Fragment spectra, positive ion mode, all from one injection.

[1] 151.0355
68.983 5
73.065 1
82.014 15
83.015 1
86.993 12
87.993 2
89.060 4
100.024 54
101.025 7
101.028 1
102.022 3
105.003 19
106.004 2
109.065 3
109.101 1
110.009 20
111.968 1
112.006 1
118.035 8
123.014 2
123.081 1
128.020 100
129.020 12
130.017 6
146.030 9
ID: Likely magnesium adduct ion: MgC5H7N2O2+. Estimated probability 0.79. Observed at 3.6 min.

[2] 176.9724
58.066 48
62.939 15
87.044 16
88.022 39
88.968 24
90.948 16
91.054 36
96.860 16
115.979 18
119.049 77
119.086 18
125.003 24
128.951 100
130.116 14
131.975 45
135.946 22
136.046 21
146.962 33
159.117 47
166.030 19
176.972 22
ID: Likely iron adduct ion: FeC3H7NO4+. A better scan would help confirm this. Estimated probability 0.93. Observed at 3.6 min.

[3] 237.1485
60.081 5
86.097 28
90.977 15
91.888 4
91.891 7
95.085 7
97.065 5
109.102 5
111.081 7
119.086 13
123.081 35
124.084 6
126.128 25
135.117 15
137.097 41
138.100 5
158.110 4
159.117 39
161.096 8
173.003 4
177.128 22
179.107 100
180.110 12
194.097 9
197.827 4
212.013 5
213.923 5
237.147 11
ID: Mass differences fit C2H4O2 to 177.128. Small ions: 159.117 C12H15+, 137.097 C9H13O+, 135.117 C10H15+, 126.128 C8H16N+, 123.081 C8H11O+, 119.086 C9H11+, 111.081 C7H11O+, 97.065 C6H9O+, 95.085 C7H11+, 86.097 C5H12N+, 60.081 C3H10N+. Often a marker: 86.097 (leucine or isoleucine immonium); isomers are possible. Observed at 3.6 min.

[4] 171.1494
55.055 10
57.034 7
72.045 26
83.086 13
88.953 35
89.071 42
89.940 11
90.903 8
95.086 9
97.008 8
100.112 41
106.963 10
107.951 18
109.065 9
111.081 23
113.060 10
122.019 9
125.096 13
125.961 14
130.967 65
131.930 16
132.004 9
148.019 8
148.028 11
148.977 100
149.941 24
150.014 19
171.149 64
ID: Ion formula probably C9H19N2O+. Some main peaks are unassigned, so the spectrum may be mixed. Observed at 3.5 min.

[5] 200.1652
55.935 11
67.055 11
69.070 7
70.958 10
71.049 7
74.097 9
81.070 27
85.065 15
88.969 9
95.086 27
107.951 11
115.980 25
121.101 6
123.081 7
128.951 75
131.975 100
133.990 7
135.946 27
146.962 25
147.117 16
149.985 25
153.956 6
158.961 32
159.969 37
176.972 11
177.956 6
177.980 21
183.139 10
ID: Ion formula probably C11H22NO2+. A better scan would help confirm this. Some main peaks are unassigned, so the spectrum may be mixed. Observed at 3.4 min.

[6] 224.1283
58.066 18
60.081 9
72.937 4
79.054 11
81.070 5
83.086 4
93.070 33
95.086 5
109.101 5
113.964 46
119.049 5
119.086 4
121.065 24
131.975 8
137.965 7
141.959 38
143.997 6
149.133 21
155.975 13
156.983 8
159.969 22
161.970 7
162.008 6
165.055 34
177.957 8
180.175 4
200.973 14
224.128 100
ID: Ion formula C12H18NO3+; adduct and structure open. Observed at 3.8 min.

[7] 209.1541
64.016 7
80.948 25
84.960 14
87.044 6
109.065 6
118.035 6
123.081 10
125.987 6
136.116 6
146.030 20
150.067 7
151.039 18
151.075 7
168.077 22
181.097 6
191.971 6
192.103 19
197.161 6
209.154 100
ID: Ion formula probably C13H21O2+. A better scan would help confirm this. Some main peaks are unassigned, so the spectrum may be mixed. Observed at 3.7 min.

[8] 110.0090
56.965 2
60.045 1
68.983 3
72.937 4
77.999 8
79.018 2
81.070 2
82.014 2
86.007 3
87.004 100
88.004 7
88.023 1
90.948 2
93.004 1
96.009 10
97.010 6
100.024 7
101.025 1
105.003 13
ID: Likely magnesium adduct ion: MgC3H4NO2+. Estimated probability 0.94. Observed at 3.8 min.

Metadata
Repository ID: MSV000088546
